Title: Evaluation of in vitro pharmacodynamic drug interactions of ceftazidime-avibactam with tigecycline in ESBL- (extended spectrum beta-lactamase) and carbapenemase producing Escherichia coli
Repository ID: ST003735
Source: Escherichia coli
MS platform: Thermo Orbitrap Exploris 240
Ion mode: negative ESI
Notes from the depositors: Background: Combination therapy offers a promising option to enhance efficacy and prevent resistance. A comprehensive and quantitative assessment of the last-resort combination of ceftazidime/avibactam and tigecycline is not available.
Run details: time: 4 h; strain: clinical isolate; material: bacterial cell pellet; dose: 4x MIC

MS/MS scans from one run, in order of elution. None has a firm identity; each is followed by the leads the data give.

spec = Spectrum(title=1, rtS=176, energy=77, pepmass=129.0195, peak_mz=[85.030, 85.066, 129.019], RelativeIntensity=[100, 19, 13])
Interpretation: Likely formula C5H6O4 ([M-H]-, ion C5H5O4-).
Peak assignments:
- 85.030 = C4H5O2-
- 129.019 = C5H5O4- (precursor)
Ranked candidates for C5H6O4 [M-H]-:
- Itaconic acid, C=C(CC(=O)O)C(=O)O: 0.12
- 2-(4-oxooxetan-2-yl)acetic acid, O=C(O)CC1CC(=O)O1: 0.04
- not listed: 0.84

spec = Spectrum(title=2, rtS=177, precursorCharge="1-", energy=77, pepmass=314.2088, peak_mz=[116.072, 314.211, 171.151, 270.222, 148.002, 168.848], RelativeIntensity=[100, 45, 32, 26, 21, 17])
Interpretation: Likely formula C15H29N3O4 ([M-H]-, ion C15H28N3O4-).
Peak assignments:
- 116.072 = C5H10NO2-
- 171.151 = C9H19N2O-
- 314.211 = C15H28N3O4- (precursor)
Ranked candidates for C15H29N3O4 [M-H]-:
- CC(C)C(N)C(=O)NC(C(=O)NC(C(=O)O)C(C)C)C(C)C: 0.37
- CC(C)C(N)C(=O)N(C(=O)C(N)C(C)C)C(C(=O)O)C(C)C: 0.04
- not listed: 0.59

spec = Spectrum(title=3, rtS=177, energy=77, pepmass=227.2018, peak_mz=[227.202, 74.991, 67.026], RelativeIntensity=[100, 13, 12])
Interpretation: Composition C14H27O2-; not identified further. A better scan would help confirm this.
